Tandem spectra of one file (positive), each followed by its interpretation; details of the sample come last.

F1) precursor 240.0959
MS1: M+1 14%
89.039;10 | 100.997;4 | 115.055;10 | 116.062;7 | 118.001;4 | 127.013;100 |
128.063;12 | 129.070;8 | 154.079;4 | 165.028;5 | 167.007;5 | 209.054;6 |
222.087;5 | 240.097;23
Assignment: Composition C13H17ClNO+; not identified further. The selected precursor is its M+2 isotope peak. RT = 28.0 min Energy setting: 53.

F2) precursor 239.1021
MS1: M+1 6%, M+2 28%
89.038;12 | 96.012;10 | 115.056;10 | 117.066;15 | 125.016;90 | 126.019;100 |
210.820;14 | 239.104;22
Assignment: Composition C13H17ClNO+; not identified further. The selected precursor is its M+1 isotope peak. RT = 28.0 min Energy setting: 53.

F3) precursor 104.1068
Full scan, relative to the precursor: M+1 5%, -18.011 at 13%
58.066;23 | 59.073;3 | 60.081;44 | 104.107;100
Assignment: Likely Choline, C[N+](C)(C)CCO (C5H14NO, [M]+). Class: Organonitrogen compounds. RT = 28.0 min Energy setting: 53.
Ranked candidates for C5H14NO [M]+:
Choline, C[N+](C)(C)CCO, p=85%
none of these, p=15%
Peak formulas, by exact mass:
104.107 C5H14NO+ precursor
60.081 C3H10N+ protonated trimethylamine
58.066 C3H8N+ dimethyliminium

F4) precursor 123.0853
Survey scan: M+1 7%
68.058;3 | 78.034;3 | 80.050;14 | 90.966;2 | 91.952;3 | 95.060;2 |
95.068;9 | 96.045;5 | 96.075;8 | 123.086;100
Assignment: Neutral losses: HCN to 96.075. Formula: undetermined. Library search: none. RT = 28.0 min Energy setting: 53.

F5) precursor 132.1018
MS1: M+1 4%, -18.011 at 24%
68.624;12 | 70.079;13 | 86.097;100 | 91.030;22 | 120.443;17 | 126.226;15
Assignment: Likely formula C6H13NO2 ([M+H]+, ion C6H14NO2+). Class: Carboxylic acids and derivatives. RT = 28.0 min Energy setting: 53.
Ranked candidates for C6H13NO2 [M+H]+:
Isoleucine, CCC(C)C(N)C(=O)O, p=27%
Leucine, CC(C)CC(N)C(=O)O, p=6%
none of these, p=67%
Peak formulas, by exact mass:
86.097 C5H12N+ (loss of CH2O2)

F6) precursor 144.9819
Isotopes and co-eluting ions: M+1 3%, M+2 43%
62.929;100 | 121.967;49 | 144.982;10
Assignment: Likely inorganic or metal-containing ion. RT = 28.0 min Energy setting: 53.

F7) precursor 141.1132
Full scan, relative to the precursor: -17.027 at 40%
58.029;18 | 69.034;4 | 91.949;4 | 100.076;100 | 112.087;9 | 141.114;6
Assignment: Tentative composition C6H13N4+. This scan alone may not settle the call. Some main peaks are unassigned, so the spectrum may be mixed. RT = 27.9 min Energy setting: 53.

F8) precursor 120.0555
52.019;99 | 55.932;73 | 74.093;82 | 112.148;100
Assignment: Tentative composition C6H6N3+. This scan alone may not settle the call. Some main peaks are unassigned, so the spectrum may be mixed. RT = 28.0 min Energy setting: 53.

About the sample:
Sample origin: Rattus norvegicus
Mass spectrometer: Thermo Q Exactive Orbitrap
Material: serum
Time: 3 weeks treatment
Dose: 15 mg/kg/day
Health: control (group housed)
Treatment: fluoxetine
This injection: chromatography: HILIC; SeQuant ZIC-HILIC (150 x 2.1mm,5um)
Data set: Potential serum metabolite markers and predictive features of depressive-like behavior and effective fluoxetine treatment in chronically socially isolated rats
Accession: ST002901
